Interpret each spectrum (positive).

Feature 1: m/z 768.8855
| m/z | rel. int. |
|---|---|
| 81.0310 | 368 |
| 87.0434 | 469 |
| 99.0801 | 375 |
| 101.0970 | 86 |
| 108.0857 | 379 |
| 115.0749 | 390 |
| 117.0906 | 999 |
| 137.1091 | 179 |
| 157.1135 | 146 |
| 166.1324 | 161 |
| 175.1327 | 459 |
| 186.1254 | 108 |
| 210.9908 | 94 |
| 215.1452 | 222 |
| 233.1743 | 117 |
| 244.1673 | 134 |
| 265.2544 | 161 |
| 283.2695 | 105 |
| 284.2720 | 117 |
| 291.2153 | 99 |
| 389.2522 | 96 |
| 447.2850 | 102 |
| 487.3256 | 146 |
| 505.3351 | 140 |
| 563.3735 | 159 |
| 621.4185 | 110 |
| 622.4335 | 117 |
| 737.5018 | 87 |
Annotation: Small ions: 99.0801 C6H11O+. Retention 584 s.

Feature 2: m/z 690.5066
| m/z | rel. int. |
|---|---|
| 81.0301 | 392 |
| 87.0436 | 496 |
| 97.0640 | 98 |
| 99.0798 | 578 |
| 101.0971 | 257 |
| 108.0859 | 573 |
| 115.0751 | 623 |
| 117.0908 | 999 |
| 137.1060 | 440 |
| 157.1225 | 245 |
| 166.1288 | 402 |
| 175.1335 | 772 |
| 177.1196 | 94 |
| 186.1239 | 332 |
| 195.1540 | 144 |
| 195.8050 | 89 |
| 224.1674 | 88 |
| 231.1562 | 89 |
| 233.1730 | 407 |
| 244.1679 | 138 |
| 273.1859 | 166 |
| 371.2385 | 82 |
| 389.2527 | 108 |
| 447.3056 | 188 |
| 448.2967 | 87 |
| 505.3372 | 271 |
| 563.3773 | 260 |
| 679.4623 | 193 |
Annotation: Small ions: 157.1225 C9H17O2+, 117.0908 C6H13O2+, 115.0751 C6H11O2+, 87.0436 C4H7O2+. Retention 549 s.

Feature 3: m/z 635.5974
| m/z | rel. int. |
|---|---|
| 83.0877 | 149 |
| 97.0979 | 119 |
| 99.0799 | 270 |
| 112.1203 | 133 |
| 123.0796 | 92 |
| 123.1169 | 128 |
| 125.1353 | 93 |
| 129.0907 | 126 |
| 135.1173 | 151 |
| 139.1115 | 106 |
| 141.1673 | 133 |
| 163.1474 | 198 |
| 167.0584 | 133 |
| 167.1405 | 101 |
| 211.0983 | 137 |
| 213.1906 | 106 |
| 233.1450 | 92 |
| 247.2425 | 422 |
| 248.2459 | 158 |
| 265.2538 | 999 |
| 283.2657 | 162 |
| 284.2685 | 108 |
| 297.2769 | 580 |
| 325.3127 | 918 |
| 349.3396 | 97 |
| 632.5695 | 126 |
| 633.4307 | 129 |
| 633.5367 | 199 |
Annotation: Best ion formula, uncertain: C41H79O4+. This scan alone may not settle the call. Retention 562 s.

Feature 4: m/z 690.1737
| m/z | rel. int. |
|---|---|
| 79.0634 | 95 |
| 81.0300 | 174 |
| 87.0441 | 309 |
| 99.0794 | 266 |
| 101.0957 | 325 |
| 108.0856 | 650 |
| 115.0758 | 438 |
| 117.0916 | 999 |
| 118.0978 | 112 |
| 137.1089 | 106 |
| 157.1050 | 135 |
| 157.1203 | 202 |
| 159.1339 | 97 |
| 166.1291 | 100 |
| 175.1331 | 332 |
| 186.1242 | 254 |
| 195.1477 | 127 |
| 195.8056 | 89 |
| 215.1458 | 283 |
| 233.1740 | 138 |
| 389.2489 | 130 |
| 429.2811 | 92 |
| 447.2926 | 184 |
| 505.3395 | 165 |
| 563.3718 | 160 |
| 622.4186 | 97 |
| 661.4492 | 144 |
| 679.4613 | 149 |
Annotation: Small ions: 117.0916 C6H13O2+, 115.0758 C6H11O2+, 87.0441 C4H7O2+. Retention 556 s.

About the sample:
Source: Homo sapiens
Instrument: maXis
Study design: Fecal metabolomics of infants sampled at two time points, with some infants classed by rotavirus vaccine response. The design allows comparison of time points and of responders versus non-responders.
Recent antibiotic use: <6 months
Extract: ethanol extraction
Material: stool
Study: CMI - UVA Fecal Metabolomics 10.11.2018
Accession: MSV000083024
